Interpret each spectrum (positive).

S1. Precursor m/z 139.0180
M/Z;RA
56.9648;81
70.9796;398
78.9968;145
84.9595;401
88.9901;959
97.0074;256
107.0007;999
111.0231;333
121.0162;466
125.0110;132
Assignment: Neutral losses: CO to 111.0231, C2H2O to 97.0074, C2H4O2 to 78.9968. Elutes at 0.4 min. Collision energy 60.

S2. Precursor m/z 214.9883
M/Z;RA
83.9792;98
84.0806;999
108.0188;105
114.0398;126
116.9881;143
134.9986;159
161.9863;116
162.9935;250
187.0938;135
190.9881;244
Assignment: Small ions: 108.0188 C4H2N3O+. Elutes at 0.4 min. Collision energy 60.

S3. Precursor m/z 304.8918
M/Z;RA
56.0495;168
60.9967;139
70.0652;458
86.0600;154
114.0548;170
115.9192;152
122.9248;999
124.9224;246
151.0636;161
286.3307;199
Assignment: Small ions: 86.0600 C4H8NO+, 70.0652 C4H8N+, 56.0495 C3H6N+. Elutes at 0.5 min. Collision energy 60.

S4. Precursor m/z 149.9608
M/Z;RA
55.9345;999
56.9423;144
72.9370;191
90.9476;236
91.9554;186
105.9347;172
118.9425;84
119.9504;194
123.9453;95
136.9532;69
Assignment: Likely inorganic or metal-containing ion. Elutes at 0.8 min. Collision energy 60.

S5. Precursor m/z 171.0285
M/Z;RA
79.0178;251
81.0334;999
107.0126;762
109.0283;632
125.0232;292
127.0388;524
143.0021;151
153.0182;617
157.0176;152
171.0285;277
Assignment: [M+H]+ of C7H6O5; probably Gallic acid, O=C(O)c1cc(O)c(O)c(O)c1 or a near isomer. Likely class: Benzene and substituted derivatives. The spectrum may be mixed. Elutes at 1.0 min. Collision energy 60.
Peaks: 79.0178 = C5H3O+; 81.0334 = C5H5O+; 109.0283 = C6H5O2+; 125.0232 = C6H5O3+; 127.0388 = C6H7O3+; 153.0182 = C7H5O4+; 171.0285 = precursor
Chance of each structure for C7H6O5 [M+H]+: Gallic acid, O=C(O)c1cc(O)c(O)c(O)c1: 48%; other: 52%

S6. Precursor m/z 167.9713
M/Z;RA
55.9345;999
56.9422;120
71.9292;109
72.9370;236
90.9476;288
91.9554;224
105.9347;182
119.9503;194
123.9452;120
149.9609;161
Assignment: Likely inorganic or metal-containing ion. Elutes at 1.3 min. Collision energy 60.

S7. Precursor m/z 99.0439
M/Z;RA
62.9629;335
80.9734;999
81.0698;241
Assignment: Best ion formula, uncertain: C5H7O2+. The spectrum may be mixed. Elutes at 1.5 min. Collision energy 60.

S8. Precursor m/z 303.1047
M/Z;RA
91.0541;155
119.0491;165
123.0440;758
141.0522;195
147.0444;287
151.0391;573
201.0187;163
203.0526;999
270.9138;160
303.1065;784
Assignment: Likely formula C11H20O8 ([M+Na]+, ion C11H20NaO8+). This scan alone may not settle the call. Elutes at 2.0 min. Collision energy 60.
Peaks: 91.0541 = C7H7+; 119.0491 = C8H7O+; 123.0440 = C7H7O2+; 141.0522 = C5H10NaO3+; 147.0444 = C9H7O2+; 151.0391 = C8H7O3+; 203.0526 = C6H12NaO6+; 303.1065 = precursor

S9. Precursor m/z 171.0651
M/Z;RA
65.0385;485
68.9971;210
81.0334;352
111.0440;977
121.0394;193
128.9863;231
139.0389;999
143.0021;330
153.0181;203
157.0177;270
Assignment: Likely formula C8H10O4 ([M+H]+, ion C8H11O4+). This scan alone may not settle the call. The spectrum may be mixed. Elutes at 2.6 min. Collision energy 60.
Peaks: 65.0385 = C5H5+; 68.9971 = C3HO2+; 81.0334 = C5H5O+; 111.0440 = C6H7O2+; 139.0389 = C7H7O3+

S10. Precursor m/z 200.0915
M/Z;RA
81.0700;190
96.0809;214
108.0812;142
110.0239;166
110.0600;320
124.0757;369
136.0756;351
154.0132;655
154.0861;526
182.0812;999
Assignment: Likely formula C9H13NO4 ([M+H]+, ion C9H14NO4+). Elutes at 2.7 min. Collision energy 60.
Peaks: 81.0700 = C6H9+; 96.0809 = C6H10N+; 108.0812 = C7H10N+; 110.0239 = C5H4NO2+; 110.0600 = C6H8NO+; 124.0757 = C7H10NO+; 136.0756 = C8H10NO+; 154.0861 = C8H12NO2+; 182.0812 = C9H12NO3+

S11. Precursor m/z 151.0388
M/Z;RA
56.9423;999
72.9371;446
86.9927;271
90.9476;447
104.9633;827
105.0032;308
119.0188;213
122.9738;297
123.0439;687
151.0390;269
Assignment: Likely inorganic or metal-containing ion. The spectrum may be mixed. Elutes at 3.0 min. Collision energy 60.

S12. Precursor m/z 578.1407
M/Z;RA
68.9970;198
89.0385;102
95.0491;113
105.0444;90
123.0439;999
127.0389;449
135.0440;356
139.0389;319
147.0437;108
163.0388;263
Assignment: Small ions: 139.0389 C7H7O3+, 127.0389 C6H7O3+, 123.0439 C7H7O2+, 105.0444 C6H5N2+, 95.0491 C6H7O+, 89.0385 C7H5+. Elutes at 3.3 min. Collision energy 60.

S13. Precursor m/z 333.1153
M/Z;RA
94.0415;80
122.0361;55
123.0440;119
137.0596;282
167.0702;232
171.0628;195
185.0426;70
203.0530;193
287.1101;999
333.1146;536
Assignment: Likely formula C12H22O9 ([M+Na]+, ion C12H22NaO9+). Another ion of the same compound would help confirm this. Elutes at 3.3 min. Collision energy 60.
Peaks: 123.0440 = C7H7O2+; 137.0596 = C8H9O2+; 167.0702 = C9H11O3+; 171.0628 = C6H12NaO4+; 185.0426 = C6H10NaO5+; 203.0530 = C6H12NaO6+; 287.1101 = C11H20NaO7+; 333.1146 = precursor

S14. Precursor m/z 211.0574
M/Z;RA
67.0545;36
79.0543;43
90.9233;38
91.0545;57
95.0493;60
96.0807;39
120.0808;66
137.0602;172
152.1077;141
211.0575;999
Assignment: Small ions: 95.0493 C6H7O+, 79.0543 C6H7+, 67.0545 C5H7+. Elutes at 3.5 min. Collision energy 60.

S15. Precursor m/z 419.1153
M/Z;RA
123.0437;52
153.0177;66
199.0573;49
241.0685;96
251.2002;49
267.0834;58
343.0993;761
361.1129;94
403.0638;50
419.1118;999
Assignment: Tentative formulas, best first: C15H24NaO12+ (score 0.82, explains 81%). If right, neutral C15H24O12, [M+Na]+. Under C15H24NaO12+: fragment formulas: 361.1129 C15H21O10+, 343.0993 C13H20NaO9+, 267.0834 C11H16NaO6+, 241.0685 C9H14NaO6+, 199.0573 C7H12NaO5+, 153.0177 C7H5O4+, 123.0437 C7H7O2+. Elutes at 4.2 min. Collision energy 60.

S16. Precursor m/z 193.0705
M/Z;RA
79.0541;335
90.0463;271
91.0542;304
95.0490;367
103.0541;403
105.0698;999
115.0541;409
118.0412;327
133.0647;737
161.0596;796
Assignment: Ion formula C7H13O6+; adduct and structure open. Some main peaks are unassigned, so the spectrum may be mixed. The spectrum may be mixed. Elutes at 4.5 min. Collision energy 60.

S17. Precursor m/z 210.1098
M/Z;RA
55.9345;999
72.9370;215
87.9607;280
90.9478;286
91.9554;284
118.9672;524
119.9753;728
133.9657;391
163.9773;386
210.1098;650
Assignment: Ion formula C9H17NNaO3+; adduct and structure open. Another ion of the same compound would help confirm this. Some main peaks are unassigned, so the spectrum may be mixed. Elutes at 5.0 min. Collision energy 60.

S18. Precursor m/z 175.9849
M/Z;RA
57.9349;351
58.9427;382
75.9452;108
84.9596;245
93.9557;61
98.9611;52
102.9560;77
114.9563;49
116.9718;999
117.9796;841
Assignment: Likely inorganic or metal-containing ion. Elutes at 5.3 min. Collision energy 60.

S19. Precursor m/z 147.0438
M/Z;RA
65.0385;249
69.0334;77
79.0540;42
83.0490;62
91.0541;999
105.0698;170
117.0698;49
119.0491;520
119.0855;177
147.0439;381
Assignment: Ion formula C9H7O2+; adduct and structure open. This scan alone may not settle the call. Elutes at 5.5 min. Collision energy 60.
Peaks: 65.0385 = C5H5+; 91.0541 = C7H7+; 119.0491 = C8H7O+; 147.0439 = precursor

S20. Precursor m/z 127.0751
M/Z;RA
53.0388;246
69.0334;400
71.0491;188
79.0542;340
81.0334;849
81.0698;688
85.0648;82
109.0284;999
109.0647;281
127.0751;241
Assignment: Ion formula C7H11O2+; adduct and structure open. The spectrum may be mixed. Elutes at 5.6 min. Collision energy 60.
Peaks: 53.0388 = C4H5+; 69.0334 = C4H5O+; 71.0491 = C4H7O+; 79.0542 = C6H7+; 81.0334 = C5H5O+; 81.0698 = C6H9+; 85.0648 = C5H9O+; 109.0647 = C7H9O+; 127.0751 = precursor

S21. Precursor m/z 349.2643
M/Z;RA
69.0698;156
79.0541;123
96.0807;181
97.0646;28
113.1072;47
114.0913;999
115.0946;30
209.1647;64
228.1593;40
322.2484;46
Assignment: Likely multiply charged ion. Another ion of the same compound would help confirm this. Elutes at 5.8 min. Collision energy 60.

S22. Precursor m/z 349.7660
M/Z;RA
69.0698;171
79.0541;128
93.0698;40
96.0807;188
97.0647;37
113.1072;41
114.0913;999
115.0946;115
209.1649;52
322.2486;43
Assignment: Small ions: 114.0913 C6H12NO+, 96.0807 C6H10N+, 79.0541 C6H7+, 69.0698 C5H9+. Elutes at 5.8 min. Collision energy 60.

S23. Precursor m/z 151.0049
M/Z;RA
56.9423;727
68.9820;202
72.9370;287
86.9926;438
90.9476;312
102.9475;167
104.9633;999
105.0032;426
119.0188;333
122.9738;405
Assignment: Likely inorganic or metal-containing ion. The spectrum may be mixed. Elutes at 5.8 min. Collision energy 60.

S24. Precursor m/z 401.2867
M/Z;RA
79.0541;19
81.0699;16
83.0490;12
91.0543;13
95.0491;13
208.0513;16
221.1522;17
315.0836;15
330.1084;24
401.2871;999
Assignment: Small ions: 95.0491 C6H7O+, 91.0543 C7H7+, 83.0490 C5H7O+, 81.0699 C6H9+, 79.0541 C6H7+. Elutes at 5.8 min. Collision energy 60.

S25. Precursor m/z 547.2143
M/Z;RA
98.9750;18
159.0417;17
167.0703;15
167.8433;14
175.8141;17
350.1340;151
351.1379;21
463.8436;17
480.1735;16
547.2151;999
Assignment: Best ion formula, uncertain: C26H36NaO11+. Another ion of the same compound would help confirm this. Elutes at 6.0 min. Collision energy 60.
Peaks: 159.0417 = C8H8NaO2+; 167.0703 = C9H11O3+; 350.1340 = C16H23NaO7+•; 547.2151 = precursor

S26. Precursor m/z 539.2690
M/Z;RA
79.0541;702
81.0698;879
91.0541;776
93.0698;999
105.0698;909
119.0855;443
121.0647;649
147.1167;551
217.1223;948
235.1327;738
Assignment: Best ion formula, uncertain: C24H43O13+. Elutes at 6.1 min. Collision energy 60.
Peaks: 79.0541 = C6H7+; 81.0698 = C6H9+; 91.0541 = C7H7+; 93.0698 = C7H9+; 105.0698 = C8H9+; 119.0855 = C9H11+; 121.0647 = C8H9O+; 147.1167 = C11H15+; 217.1223 = C14H17O2+; 235.1327 = C14H19O3+

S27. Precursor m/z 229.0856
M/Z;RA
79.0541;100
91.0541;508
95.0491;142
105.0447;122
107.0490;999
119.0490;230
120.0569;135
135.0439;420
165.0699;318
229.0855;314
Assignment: [M+H]+ of C14H12O3, probably O=C1C=C(C=Cc2ccc(O)cc2)C=C(O)C1. Likely class: Stilbenes. Elutes at 6.4 min. Collision energy 60.
Peaks: 79.0541 = C6H7+; 91.0541 = C7H7+ benzyl/tropylium; 95.0491 = C6H7O+ (*c1ccc(O)cc1); 107.0490 = C7H7O+; 119.0490 = C8H7O+ (*C=Cc1ccc(O)cc1); 120.0569 = C8H8O+•; 135.0439 = C8H7O2+ (*C=CC1=CC(=O)CC(O)=C1); 165.0699 = C13H9+; 229.0855 = precursor
Chance of each structure for C14H12O3 [M+H]+: O=C1C=C(C=Cc2ccc(O)cc2)C=C(O)C1: 72%; other: 28%

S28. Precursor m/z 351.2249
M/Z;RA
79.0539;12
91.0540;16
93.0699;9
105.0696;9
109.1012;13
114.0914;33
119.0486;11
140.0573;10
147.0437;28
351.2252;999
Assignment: Tentative formulas, best first: C17H32N2NaO4+ (score 0.35, explains 72%). Small ions: 119.0486 C8H7O+, 114.0914 C6H12NO+, 109.1012 C8H13+, 105.0696 C8H9+, 93.0699 C7H9+, 91.0540 C7H7+, 79.0539 C6H7+. Elutes at 6.4 min. Collision energy 60.

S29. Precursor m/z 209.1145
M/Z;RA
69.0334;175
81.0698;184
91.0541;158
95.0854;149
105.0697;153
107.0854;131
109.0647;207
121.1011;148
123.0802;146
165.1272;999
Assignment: Best ion formula, uncertain: C10H18NaO3+. The call may need more than this one scan. The spectrum may be mixed. Elutes at 6.6 min. Collision energy 60.
Peaks: 69.0334 = C4H5O+; 81.0698 = C6H9+; 91.0541 = C7H7+; 95.0854 = C7H11+; 105.0697 = C8H9+; 107.0854 = C8H11+; 109.0647 = C7H9O+; 121.1011 = C9H13+; 123.0802 = C8H11O+
Chance of each structure for C10H18O3 [M+Na]+: Epomediol, CC1(C)OC2(C)C(O)CC1CC2O: 11%; other: 89%

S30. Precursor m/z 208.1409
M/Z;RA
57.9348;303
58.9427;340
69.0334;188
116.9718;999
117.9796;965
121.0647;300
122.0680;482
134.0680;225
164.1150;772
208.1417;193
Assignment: Ion formula C13H19O2+; adduct and structure open. What was isolated is the M+1 isotope of that ion. Elutes at 6.8 min. Collision energy 60.

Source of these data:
Instrument: Thermo Q Exactive Orbitrap
This injection: run type: pooled QC; method: positive mode; material: Plant; chromatography: Reversed phase; ACQUITY UPLC BEH C18 (100 x 2.1mm,1.7um)
Dataset: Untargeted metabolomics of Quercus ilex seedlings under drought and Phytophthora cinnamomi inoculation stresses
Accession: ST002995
